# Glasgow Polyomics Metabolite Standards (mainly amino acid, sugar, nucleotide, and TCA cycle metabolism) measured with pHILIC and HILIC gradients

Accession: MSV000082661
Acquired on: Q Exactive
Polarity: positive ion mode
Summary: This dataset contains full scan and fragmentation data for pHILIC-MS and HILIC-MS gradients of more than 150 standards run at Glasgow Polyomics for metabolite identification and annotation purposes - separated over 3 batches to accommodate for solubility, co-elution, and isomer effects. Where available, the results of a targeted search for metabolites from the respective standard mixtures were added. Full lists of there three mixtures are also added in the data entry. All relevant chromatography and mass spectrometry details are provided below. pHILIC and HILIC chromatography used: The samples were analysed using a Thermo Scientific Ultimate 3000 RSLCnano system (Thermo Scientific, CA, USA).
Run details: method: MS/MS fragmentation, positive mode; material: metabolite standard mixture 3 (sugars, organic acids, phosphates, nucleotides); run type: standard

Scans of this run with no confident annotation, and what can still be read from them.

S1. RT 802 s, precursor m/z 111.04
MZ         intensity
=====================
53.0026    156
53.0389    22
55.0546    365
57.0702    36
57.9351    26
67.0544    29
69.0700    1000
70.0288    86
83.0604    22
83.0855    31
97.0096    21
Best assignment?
No annotation.

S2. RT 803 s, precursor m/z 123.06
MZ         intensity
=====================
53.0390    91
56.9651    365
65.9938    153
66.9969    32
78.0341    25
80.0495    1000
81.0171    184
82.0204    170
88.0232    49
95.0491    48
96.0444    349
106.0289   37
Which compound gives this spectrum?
No annotation.

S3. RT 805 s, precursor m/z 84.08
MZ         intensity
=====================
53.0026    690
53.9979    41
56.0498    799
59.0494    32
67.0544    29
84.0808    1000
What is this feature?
Small ions: 56.0498 C3H6N+.

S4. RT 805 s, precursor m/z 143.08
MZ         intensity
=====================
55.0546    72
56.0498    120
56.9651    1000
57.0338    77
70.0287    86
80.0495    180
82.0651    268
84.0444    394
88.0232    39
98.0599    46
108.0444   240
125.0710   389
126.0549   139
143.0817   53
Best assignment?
Small ions: 126.0549 C6H8NO2+, 125.0710 C6H9N2O+, 84.0444 C4H6NO+, 82.0651 C5H8N+, 80.0495 C5H6N+, 70.0287 C3H4NO+, 57.0338 C3H5O+, 56.0498 C3H6N+. Often a marker: 84.0444 (glutamate or glutamine fragment); isomers are possible.

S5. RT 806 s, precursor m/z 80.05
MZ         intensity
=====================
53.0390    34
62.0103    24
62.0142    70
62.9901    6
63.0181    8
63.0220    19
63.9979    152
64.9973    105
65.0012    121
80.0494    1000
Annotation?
Small ions: 53.0390 C4H5+.

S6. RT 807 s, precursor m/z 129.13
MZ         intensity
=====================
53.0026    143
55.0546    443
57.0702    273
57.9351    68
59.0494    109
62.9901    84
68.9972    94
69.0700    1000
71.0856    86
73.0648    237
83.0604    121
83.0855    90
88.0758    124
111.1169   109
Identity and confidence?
Unknown.

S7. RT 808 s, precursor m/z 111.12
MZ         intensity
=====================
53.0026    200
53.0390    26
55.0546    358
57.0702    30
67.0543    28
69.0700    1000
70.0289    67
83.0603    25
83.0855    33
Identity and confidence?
Unknown.

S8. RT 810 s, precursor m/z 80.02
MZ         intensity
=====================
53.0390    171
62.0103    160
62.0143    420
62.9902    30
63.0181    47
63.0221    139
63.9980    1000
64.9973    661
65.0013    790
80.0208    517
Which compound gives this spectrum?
No annotation.

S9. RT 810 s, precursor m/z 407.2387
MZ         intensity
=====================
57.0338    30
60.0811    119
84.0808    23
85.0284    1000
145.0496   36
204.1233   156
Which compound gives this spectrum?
Small ions: 85.0284 C4H5O2+, 60.0811 C3H10N+. Often a marker: 85.0284 (the acylcarnitine marker); isomers are possible.

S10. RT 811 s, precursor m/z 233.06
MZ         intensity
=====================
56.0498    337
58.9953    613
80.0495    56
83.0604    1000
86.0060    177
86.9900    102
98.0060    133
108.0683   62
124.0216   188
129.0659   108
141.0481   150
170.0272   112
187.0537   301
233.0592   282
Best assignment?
Small ions: 129.0659 C5H9N2O2+, 83.0604 C4H7N2+, 80.0495 C5H6N+, 56.0498 C3H6N+.

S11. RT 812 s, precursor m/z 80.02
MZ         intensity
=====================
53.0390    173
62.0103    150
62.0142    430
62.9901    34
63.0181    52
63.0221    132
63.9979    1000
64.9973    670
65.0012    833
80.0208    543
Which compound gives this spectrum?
No annotation.

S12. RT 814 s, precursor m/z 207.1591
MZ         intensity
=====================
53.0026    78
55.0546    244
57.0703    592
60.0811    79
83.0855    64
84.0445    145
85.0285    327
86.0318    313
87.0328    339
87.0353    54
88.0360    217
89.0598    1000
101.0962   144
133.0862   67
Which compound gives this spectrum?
Small ions: 133.0862 C6H13O3+, 101.0962 C6H13O+, 89.0598 C4H9O2+, 60.0811 C3H10N+, 57.0703 C4H9+. Often a marker: 89.0598 (polyethylene glycol unit); isomers are possible.

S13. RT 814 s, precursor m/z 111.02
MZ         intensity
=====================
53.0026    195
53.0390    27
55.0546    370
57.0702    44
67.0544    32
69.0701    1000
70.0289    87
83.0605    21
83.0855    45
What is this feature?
Unassigned.

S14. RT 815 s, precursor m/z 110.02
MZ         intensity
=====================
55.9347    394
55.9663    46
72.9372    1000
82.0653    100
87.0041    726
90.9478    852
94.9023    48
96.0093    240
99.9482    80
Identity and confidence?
Likely inorganic or metal-containing ion. (p = 0.80)

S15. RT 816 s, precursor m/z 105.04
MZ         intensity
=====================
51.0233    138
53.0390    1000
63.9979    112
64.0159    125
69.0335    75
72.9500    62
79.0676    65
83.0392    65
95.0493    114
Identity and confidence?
Unknown.

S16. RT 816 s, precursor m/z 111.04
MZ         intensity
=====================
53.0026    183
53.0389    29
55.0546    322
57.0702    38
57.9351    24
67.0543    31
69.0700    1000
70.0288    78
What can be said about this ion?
Not annotated.

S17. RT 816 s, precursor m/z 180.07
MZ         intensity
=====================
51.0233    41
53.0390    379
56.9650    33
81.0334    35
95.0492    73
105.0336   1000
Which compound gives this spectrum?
Unassigned.

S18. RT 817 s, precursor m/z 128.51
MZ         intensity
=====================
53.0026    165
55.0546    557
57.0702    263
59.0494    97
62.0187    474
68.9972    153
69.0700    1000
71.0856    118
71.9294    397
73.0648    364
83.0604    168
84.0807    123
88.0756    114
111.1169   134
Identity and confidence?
Not annotated.

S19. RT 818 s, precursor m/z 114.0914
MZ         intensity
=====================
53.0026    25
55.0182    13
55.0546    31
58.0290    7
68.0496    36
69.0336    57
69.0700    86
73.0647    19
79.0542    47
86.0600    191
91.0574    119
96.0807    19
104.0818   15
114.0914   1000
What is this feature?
Small ions: 96.0807 C6H10N+, 86.0600 C4H8NO+, 73.0647 C4H9O+, 69.0700 C5H9+, 69.0336 C4H5O+, 68.0496 C4H6N+, 55.0546 C4H7+, 55.0182 C3H3O+.

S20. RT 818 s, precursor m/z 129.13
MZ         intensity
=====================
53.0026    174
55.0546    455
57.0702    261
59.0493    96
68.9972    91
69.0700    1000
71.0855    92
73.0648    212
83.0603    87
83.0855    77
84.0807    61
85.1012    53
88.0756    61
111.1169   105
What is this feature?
Not annotated.

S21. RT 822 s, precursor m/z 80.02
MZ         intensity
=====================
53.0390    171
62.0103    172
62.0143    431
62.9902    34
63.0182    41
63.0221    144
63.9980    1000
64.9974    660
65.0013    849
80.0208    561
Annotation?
Unknown.

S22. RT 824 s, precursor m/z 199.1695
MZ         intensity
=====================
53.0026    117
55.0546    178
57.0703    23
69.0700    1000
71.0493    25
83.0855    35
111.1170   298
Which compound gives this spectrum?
Small ions: 111.1170 C8H15+, 69.0700 C5H9+, 55.0546 C4H7+.

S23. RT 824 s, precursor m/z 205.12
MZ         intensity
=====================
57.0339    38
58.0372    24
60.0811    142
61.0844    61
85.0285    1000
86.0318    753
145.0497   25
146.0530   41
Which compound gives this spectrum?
Small ions: 85.0285 C4H5O2+, 60.0811 C3H10N+. Often a marker: 85.0285 (the acylcarnitine marker); isomers are possible.

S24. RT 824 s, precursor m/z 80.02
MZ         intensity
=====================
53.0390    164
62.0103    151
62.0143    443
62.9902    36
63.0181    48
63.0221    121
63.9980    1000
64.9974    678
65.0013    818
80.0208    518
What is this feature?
Not annotated.

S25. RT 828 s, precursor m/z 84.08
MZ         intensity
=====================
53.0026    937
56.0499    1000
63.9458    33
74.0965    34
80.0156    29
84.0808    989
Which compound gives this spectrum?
Small ions: 56.0499 C3H6N+.

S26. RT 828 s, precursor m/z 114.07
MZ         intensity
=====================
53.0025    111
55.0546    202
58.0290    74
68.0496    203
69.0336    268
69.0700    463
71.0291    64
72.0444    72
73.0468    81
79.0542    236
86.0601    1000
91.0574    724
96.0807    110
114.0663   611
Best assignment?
No confident match or formula.

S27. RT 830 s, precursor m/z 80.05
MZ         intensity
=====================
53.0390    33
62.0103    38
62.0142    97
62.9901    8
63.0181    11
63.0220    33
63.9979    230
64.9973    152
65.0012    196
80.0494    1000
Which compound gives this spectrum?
Small ions: 53.0390 C4H5+.

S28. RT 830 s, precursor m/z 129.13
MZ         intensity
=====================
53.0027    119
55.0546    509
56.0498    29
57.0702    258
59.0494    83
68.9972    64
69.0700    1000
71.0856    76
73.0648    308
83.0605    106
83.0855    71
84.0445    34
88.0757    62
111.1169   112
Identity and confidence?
No annotation.

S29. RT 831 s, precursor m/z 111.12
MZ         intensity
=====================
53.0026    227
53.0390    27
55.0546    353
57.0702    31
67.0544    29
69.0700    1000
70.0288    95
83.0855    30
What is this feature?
Unassigned.
